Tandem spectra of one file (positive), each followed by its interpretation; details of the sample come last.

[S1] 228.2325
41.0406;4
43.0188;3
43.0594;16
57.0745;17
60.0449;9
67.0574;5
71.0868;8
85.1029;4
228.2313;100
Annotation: C14H30NO+; most likely C14H29NO as [M+H]+. No structure assigned. Retention 464 s.

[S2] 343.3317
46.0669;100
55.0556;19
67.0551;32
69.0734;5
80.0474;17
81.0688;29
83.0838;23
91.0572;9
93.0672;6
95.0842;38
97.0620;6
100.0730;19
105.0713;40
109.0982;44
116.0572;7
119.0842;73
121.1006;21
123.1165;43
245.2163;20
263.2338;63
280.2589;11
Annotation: Best ion formula, uncertain: C20H43N2O2+. Another ion of the same compound would help confirm this. Retention 457 s.

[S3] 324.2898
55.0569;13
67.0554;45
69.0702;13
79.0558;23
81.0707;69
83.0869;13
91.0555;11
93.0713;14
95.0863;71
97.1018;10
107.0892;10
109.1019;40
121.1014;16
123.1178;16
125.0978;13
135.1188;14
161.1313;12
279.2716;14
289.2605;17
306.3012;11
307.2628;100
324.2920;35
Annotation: C20H38NO2+; most likely C20H34O2 as [M+NH4]+. No structure assigned. Confidence 0.83. Retention 452 s.
Assigned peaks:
67.0554 C5H7+
69.0702 C5H9+
81.0707 C6H9+
91.0555 C7H7+
95.0863 C7H11+
97.1018 C7H13+
109.1019 C8H13+
121.1014 C9H13+
123.1178 C9H15+
307.2628 C20H35O2+ (loss of NH3)
324.2920 precursor

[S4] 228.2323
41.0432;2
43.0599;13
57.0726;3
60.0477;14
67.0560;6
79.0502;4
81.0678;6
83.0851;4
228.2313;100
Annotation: Ion formula C14H30NO+; adduct and structure open. This scan alone may not settle the call. Retention 467 s.

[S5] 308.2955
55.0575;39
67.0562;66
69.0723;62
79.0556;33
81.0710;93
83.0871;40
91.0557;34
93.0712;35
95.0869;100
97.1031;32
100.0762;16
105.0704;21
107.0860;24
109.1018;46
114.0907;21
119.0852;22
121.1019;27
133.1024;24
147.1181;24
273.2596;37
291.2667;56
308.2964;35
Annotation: Ion formula C20H38NO+; adduct and structure open. Confidence 0.99. Retention 455 s.
Assigned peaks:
79.0556 C6H7+
81.0710 C6H9+
93.0712 C7H9+
100.0762 C5H10NO+
105.0704 C8H9+
107.0860 C8H11+
109.1018 C8H13+
114.0907 C6H12NO+
119.0852 C9H11+
121.1019 C9H13+
133.1024 C10H13+
147.1181 C11H15+
273.2596 C20H33+ (loss of H2O + NH3)
291.2667 C20H35O+ (loss of NH3)
308.2964 precursor

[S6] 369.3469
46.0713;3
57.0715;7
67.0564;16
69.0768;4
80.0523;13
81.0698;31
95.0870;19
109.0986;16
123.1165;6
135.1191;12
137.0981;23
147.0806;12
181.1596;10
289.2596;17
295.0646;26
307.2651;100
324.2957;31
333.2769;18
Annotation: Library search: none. No confident formula. By mass alone: 123.1165 C9H15+, 81.0698 C6H9+. Retention 456 s.

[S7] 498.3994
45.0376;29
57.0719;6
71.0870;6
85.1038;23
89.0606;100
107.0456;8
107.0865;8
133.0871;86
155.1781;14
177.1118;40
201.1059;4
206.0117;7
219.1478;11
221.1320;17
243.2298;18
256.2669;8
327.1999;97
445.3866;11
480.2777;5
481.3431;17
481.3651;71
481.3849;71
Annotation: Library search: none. No confident formula. By mass alone: 107.0865 C8H11+, 89.0606 C4H9O2+. Retention 458 s.

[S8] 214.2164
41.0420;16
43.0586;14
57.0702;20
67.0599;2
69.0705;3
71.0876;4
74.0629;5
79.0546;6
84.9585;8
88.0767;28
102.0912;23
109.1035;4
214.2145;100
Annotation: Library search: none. Tentative formulas, best first: C13H28NO+ (score 0.63, explains 51%). If right, neutral C13H27NO, [M+H]+. Assuming C13H28NO+: peaks explained: 102.0912 C5H12NO+, 88.0767 C4H10NO+, 79.0546 C6H7+, 69.0705 C5H9+, 57.0702 C4H9+. Retention 453 s.

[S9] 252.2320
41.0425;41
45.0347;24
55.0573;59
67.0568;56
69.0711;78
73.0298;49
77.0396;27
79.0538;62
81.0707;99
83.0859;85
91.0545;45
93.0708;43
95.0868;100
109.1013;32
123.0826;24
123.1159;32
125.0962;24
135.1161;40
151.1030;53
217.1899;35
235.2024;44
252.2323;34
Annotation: Tentatively the lipid FA 16:2 amide (C16H29NO, [M+H]+). Confidence 0.51. Retention 457 s.
Assigned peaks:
45.0347 C2H5O+
69.0711 C5H9+
77.0396 C6H5+
79.0538 C6H7+
81.0707 C6H9+
83.0859 C6H11+
91.0545 C7H7+
93.0708 C7H9+
95.0868 C7H11+
109.1013 C8H13+
123.1159 C9H15+
125.0962 C8H13O+
135.1161 C10H15+
252.2323 precursor

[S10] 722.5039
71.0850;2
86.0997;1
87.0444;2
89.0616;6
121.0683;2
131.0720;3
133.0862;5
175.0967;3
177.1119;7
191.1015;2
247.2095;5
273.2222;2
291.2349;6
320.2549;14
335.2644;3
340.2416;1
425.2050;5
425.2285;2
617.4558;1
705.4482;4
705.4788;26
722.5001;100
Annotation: Tentatively CCCCCCCCCc1ccc(OCCOCCOCCOCCOCCOCCOCCOCCOCCOCCOCCO)cc1 or a related isomer (C37H68O12, [M+NH4]+). Confidence 0.51. Retention 452 s.
Assigned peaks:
71.0850 C5H11+
87.0444 C4H7O2+
133.0862 C6H13O3+
175.0967 C8H15O4+
177.1119 C8H17O4+
273.2222 C19H29O+
425.2050 C18H33O11+
705.4788 C37H69O12+ (loss of NH3)
722.5001 precursor
Candidates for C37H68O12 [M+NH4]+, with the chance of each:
0.33 CCCCCCCCCc1ccc(OCCOCCOCCOCCOCCOCCOCCOCCOCCOCCOCCO)cc1
0.22 CCCCCCC(C)(C)c1ccc(OCCOCCOCCOCCOCCOCCOCCOCCOCCOCCOCCO)cc1
0.04 CCC(C)CCC(CC)c1ccc(OCCOCCOCCOCCOCCOCCOCCOCCOCCOCCOCCO)cc1
0.04 CCCCCC(C)(CC)c1ccc(OCCOCCOCCOCCOCCOCCOCCOCCOCCOCCOCCO)cc1
0.37 other

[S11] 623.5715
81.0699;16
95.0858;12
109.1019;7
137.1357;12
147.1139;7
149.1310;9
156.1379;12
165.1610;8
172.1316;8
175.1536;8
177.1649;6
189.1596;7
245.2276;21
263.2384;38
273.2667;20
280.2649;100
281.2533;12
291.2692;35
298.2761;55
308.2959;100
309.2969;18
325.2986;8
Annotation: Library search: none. No confident formula. By mass alone: 109.1019 C8H13+, 95.0858 C7H11+, 81.0699 C6H9+. Retention 459 s.

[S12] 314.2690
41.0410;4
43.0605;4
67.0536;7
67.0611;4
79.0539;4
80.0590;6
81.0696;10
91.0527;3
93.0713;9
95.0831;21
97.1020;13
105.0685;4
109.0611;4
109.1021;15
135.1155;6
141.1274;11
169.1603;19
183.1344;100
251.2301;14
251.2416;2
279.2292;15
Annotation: Ion formula C18H36NO3+; adduct and structure open. This scan alone may not settle the call. Some main peaks are unassigned, so the spectrum may be mixed. Retention 460 s.

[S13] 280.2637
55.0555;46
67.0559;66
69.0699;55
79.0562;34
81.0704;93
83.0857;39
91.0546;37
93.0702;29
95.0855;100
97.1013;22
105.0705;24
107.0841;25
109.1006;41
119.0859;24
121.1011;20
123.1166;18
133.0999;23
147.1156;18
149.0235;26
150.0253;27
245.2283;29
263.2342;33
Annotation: Ion formula C18H34NO+; adduct and structure open. Likely class: Fatty Acyls. Confidence 1.00. Retention 452 s.
Assigned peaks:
55.0555 C4H7+
69.0699 C5H9+
81.0704 C6H9+
83.0857 C6H11+
91.0546 C7H7+
93.0702 C7H9+
95.0855 C7H11+
97.1013 C7H13+
105.0705 C8H9+
109.1006 C8H13+
119.0859 C9H11+
121.1011 C9H13+
123.1166 C9H15+
245.2283 C18H29+ (loss of H2O + NH3)

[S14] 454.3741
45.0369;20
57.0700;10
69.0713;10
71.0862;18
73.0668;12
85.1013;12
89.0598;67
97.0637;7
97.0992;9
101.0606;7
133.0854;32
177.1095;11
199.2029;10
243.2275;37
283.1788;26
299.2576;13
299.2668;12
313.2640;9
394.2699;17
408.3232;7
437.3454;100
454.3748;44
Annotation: Tentatively CCCCCCCCCCCOCCOCCOCCOCCOCCOCCO or a related isomer (C23H48O7, [M+NH4]+). Likely class: Organooxygen compounds. This scan alone may not settle the call. Confidence 0.59. Retention 461 s.
Assigned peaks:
57.0700 C4H9+
71.0862 C5H11+
85.1013 C6H13+
89.0598 C4H9O2+
97.0637 C6H9O+
101.0606 C5H9O2+
133.0854 C6H13O3+
437.3454 C23H49O7+ (loss of NH3)
454.3748 precursor
Candidates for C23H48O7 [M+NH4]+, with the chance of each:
0.59 CCCCCCCCCCCOCCOCCOCCOCCOCCOCCO
0.41 other

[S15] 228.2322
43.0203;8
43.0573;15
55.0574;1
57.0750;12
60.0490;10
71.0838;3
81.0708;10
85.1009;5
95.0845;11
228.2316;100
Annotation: Ion formula C14H30NO+; adduct and structure open. Retention 464 s.

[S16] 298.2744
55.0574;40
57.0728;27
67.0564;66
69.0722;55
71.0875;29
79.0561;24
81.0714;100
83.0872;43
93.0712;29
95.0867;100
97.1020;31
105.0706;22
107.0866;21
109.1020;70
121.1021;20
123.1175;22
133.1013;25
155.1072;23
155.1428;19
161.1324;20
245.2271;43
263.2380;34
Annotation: Ion formula C18H36NO2+; adduct and structure open. Confidence 1.00. Retention 452 s.
Assigned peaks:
93.0712 C7H9+
95.0867 C7H11+
97.1020 C7H13+
105.0706 C8H9+
107.0866 C8H11+
109.1020 C8H13+
121.1021 C9H13+
123.1175 C9H15+
133.1013 C10H13+
155.1072 C9H15O2+
155.1428 C10H19O+
161.1324 C12H17+
245.2271 C18H29+ (loss of 2 H2O + NH3)
263.2380 C18H31O+ (loss of H2O + NH3)

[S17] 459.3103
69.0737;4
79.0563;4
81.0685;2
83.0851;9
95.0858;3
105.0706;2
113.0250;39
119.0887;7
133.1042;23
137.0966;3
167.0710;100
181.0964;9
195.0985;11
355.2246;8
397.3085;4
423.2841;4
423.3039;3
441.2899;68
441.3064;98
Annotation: C28H43O5+; most likely C28H42O5 as [M+H]+. No structure assigned. Retention 455 s.

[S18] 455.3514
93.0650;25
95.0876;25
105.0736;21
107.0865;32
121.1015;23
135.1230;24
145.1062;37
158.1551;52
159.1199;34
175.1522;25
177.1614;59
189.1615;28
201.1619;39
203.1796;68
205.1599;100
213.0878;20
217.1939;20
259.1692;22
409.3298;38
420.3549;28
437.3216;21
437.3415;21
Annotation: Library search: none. No confident formula. Precursor loses H2O to 437.3415. By mass alone: 158.1551 C9H20NO+, 121.1015 C9H13+, 107.0865 C8H11+. Retention 455 s.

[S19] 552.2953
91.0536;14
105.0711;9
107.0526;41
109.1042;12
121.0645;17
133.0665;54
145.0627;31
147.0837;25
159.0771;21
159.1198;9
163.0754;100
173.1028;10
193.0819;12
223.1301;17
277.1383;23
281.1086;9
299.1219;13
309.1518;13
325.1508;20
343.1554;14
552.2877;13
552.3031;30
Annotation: Best ion formula, uncertain: C32H42NO7+. This scan alone may not settle the call. Some main peaks are unassigned, so the spectrum may be mixed. Retention 452 s.

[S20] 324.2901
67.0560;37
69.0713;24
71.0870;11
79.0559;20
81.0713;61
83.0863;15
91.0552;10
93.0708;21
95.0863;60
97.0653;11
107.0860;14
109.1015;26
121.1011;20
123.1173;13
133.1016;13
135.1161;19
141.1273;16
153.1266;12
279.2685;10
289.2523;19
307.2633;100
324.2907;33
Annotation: C20H38NO2+; most likely C20H34O2 as [M+NH4]+. No structure assigned. Confidence 0.84. Retention 461 s.
Assigned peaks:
83.0863 C6H11+
91.0552 C7H7+
93.0708 C7H9+
95.0863 C7H11+
97.0653 C6H9O+
107.0860 C8H11+
109.1015 C8H13+
121.1011 C9H13+
123.1173 C9H15+
133.1016 C10H13+
135.1161 C10H15+
141.1273 C9H17O+
153.1266 C10H17O+
279.2685 C19H35O+ (loss of CH3NO)
289.2523 C20H33O+ (loss of H2O + NH3)
307.2633 C20H35O2+ (loss of NH3)
324.2907 precursor

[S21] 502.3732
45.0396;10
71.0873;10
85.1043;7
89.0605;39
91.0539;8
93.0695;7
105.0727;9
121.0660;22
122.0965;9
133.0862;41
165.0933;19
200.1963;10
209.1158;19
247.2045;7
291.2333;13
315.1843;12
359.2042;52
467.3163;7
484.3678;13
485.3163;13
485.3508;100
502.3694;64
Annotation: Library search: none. Tentative formulas, best first: C27H52NO7+ (score 0.43, explains 57%). By mass alone: 122.0965 C8H12N+, 121.0660 C8H9O+, 93.0695 C7H9+, 91.0539 C7H7+, 89.0605 C4H9O2+. Retention 461 s.

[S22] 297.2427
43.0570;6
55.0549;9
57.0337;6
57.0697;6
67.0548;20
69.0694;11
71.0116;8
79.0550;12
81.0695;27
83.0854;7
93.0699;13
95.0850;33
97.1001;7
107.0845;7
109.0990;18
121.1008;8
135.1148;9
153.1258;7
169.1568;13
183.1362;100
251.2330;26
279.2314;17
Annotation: Ion formula C18H33O3+; adduct and structure open. Retention 461 s.

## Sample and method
Instrument: TripleTOF 5600
Study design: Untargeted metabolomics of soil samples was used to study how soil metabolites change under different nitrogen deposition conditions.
Run type: pooled QC
Method: positive mode, TripleTOF 5600
Dataset: Nitrogen deposition soil samples
